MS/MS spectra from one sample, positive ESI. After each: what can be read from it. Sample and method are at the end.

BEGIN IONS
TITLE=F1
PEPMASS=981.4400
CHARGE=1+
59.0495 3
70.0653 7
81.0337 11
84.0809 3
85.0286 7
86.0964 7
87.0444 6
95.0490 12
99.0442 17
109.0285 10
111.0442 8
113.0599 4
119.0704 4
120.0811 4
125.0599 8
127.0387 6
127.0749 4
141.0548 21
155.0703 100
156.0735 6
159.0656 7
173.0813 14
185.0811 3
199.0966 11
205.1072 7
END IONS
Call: By mass alone: 155.0703 C8H11O3+, 141.0548 C7H9O3+, 125.0599 C7H9O2+, 111.0442 C6H7O2+, 109.0285 C6H5O2+, 99.0442 C5H7O2+, 95.0490 C6H7O+, 87.0444 C4H7O2+, 86.0964 C5H12N+, 85.0286 C4H5O2+, 81.0337 C5H5O+, 70.0653 C4H8N+. RT 5.2 min.

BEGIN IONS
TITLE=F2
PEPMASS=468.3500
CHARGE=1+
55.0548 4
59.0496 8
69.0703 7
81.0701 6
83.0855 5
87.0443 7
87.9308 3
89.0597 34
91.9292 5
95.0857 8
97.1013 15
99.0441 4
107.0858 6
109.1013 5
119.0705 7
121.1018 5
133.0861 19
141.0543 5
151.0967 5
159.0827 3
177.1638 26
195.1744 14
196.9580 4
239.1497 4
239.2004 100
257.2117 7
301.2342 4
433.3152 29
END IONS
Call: By mass alone: 133.0861 C6H13O3+, 119.0705 C5H11O3+, 107.0858 C8H11+, 97.1013 C7H13+, 95.0857 C7H11+, 89.0597 C4H9O2+, 87.0443 C4H7O2+, 83.0855 C6H11+, 81.0701 C6H9+, 69.0703 C5H9+, 59.0496 C3H7O+. Possible markers: 133.0861 (polyethylene glycol unit), 89.0597 (polyethylene glycol unit). RT 5.2 min.

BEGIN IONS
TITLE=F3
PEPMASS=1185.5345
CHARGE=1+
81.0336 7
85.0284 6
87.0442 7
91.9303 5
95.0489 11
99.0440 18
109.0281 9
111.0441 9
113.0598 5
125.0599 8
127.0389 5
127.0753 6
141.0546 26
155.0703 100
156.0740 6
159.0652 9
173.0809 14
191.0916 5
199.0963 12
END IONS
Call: By mass alone: 173.0809 C8H13O4+, 159.0652 C7H11O4+, 155.0703 C8H11O3+, 141.0546 C7H9O3+, 127.0753 C7H11O2+, 125.0599 C7H9O2+, 113.0598 C6H9O2+, 111.0441 C6H7O2+, 99.0440 C5H7O2+, 95.0489 C6H7O+, 87.0442 C4H7O2+, 85.0284 C4H5O2+, 81.0336 C5H5O+. RT 5.2 min.

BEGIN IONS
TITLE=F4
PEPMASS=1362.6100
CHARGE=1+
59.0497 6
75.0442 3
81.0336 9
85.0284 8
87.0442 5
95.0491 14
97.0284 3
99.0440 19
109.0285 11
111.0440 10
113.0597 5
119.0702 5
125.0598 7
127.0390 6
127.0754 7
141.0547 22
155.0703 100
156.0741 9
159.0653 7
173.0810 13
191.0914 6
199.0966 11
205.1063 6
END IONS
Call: By mass alone: 173.0810 C8H13O4+, 159.0653 C7H11O4+, 155.0703 C8H11O3+, 141.0547 C7H9O3+, 127.0754 C7H11O2+, 127.0390 C6H7O3+, 125.0598 C7H9O2+, 119.0702 C5H11O3+, 113.0597 C6H9O2+, 111.0440 C6H7O2+, 109.0285 C6H5O2+, 99.0440 C5H7O2+, 95.0491 C6H7O+, 85.0284 C4H5O2+, 81.0336 C5H5O+, 59.0497 C3H7O+. RT 5.2 min.

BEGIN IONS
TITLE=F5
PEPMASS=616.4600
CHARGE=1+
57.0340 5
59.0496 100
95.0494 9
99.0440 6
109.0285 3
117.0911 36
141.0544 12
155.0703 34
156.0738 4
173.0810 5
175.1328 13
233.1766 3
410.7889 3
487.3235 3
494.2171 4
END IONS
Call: Likely PPG (10), CC(O)COC(C)COC(C)COC(C)COC(C)COC(C)COC(C)COC(C)COC(C)COC(C)CO (C30H62O11, [M+NH4]+). Estimated probability 0.77. RT 5.2 min.
Fragment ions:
57.0340 C3H5O+
59.0496 C3H7O+
95.0494 C6H7O+
99.0440 C5H7O2+
117.0911 C6H13O2+
141.0544 C7H9O3+
155.0703 C8H11O3+
173.0810 C8H13O4+
175.1328 C9H19O3+
Possible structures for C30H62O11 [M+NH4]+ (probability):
0.77 PPG (10), CC(O)COC(C)COC(C)COC(C)COC(C)COC(C)COC(C)COC(C)COC(C)COC(C)CO
0.06 CC(O)COC(C)COC(C)COC(C)COC(C)COCC(C)OCC(C)OCC(C)OCC(C)OCC(C)O
0.17 something else

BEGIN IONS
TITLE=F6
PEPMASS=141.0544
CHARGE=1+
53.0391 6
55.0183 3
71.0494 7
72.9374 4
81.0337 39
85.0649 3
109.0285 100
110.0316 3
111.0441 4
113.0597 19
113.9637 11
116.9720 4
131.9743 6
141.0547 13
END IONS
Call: Likely formula C7H8O3 ([M+H]+, ion C7H9O3+). Estimated probability 0.82. RT 5.2 min.
Fragment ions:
53.0391 C4H5+
71.0494 C4H7O+
81.0337 C5H5O+
109.0285 C6H5O2+
111.0441 C6H7O2+
113.0597 C6H9O2+
141.0547 C7H9O3+ (precursor)

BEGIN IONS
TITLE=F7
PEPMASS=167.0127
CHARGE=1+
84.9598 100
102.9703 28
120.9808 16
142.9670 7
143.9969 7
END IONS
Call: Reads as inorganic or metal-containing ion. Estimated probability 0.80. RT 5.2 min.

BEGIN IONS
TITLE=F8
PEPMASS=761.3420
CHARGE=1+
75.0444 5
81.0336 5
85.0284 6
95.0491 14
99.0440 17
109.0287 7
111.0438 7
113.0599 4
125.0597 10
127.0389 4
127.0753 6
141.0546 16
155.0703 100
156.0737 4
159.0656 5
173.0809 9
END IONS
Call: By mass alone: 155.0703 C8H11O3+, 141.0546 C7H9O3+, 127.0753 C7H11O2+, 125.0597 C7H9O2+, 111.0438 C6H7O2+, 109.0287 C6H5O2+, 99.0440 C5H7O2+, 95.0491 C6H7O+, 85.0284 C4H5O2+, 81.0336 C5H5O+. RT 5.2 min.

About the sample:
Sample origin: Homo sapiens
Instrument: Q Exactive
Preparation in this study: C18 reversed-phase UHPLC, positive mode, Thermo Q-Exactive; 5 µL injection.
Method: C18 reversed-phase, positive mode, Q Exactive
Time: 16:00
Data set: SEED - - part 1 Jan 2018
